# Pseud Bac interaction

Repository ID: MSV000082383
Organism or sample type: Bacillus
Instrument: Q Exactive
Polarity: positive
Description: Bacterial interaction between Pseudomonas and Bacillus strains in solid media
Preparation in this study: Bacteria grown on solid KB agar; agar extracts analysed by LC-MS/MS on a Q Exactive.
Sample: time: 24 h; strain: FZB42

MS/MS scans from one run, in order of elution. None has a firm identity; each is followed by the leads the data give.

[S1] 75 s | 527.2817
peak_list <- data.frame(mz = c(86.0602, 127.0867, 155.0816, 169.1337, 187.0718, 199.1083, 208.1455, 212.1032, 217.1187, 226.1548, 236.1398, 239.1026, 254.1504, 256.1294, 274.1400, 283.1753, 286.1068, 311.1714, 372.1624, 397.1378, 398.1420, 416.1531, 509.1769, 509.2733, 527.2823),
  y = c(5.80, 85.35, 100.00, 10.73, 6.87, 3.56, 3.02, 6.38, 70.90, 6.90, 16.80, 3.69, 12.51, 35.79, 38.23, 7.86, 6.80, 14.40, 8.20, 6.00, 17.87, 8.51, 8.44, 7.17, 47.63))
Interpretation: Likely formula C23H38N6O8 ([M+H]+, ion C23H39N6O8+).
Chance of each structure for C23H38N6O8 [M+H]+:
CC(C)C(NC(=O)C1CCCN1C(=O)CN)C(=O)NCC(=O)N1CCCC1C(=O)NC(C(=O)O)C(C)O (in silico), p=0.11
not listed, p=0.89
Peak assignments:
527.2823 = C23H39N6O8+ (precursor)
509.2733 = C23H37N6O7+ (H2O lost)
398.1420 = C16H22N4O8+•
286.1068 = C16H16NO4+
274.1400 = C11H20N3O5+
256.1294 = C11H18N3O4+
254.1504 = C12H20N3O3+
236.1398 = C12H18N3O2+
226.1548 = C11H20N3O2+
212.1032 = C9H14N3O3+
169.1337 = C9H17N2O+
86.0602 = C4H8NO+

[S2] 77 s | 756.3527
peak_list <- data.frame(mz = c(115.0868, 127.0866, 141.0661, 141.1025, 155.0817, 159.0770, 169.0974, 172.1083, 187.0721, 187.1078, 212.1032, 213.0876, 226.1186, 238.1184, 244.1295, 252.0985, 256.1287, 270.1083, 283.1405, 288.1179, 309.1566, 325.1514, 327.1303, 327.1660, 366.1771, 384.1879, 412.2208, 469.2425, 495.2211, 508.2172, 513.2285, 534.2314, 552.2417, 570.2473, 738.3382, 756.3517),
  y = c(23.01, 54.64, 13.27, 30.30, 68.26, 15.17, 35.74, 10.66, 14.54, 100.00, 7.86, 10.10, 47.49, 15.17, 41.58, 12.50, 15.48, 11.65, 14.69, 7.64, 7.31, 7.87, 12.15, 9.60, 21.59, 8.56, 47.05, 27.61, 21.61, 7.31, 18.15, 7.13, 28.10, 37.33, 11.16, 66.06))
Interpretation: Best ion formula, uncertain: C31H50N9O13+.
Peak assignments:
756.3517 = C31H50N9O13+ (precursor)
738.3382 = C31H48N9O12+ (H2O lost)
270.1083 = C11H16N3O5+
256.1287 = C11H18N3O4+
238.1184 = C11H16N3O3+
226.1186 = C10H16N3O3+
212.1032 = C9H14N3O3+
187.1078 = C8H15N2O3+
172.1083 = C7H14N3O2+
169.0974 = C8H13N2O2+
159.0770 = C6H11N2O3+
141.1025 = C7H13N2O+
141.0661 = C6H9N2O2+
115.0868 = C5H11N2O+

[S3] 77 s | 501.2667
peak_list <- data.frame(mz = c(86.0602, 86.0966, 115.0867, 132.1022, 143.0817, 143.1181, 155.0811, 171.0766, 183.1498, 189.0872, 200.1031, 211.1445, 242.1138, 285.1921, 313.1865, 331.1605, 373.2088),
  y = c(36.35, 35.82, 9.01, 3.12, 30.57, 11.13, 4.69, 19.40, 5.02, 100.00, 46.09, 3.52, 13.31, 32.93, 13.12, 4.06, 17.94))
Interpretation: Likely formula C21H36N6O8 ([M+H]+, ion C21H37N6O8+). This scan alone may not settle the call.
Peak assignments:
373.2088 = C16H29N4O6+
331.1605 = C13H23N4O6+
285.1921 = C13H25N4O3+
242.1138 = C10H16N3O4+
200.1031 = C8H14N3O3+
189.0872 = C7H13N2O4+
183.1498 = C10H19N2O+
171.0766 = C7H11N2O3+
143.1181 = C7H15N2O+
143.0817 = C6H11N2O2+
115.0867 = C5H11N2O+
86.0966 = C5H12N+
86.0602 = C4H8NO+
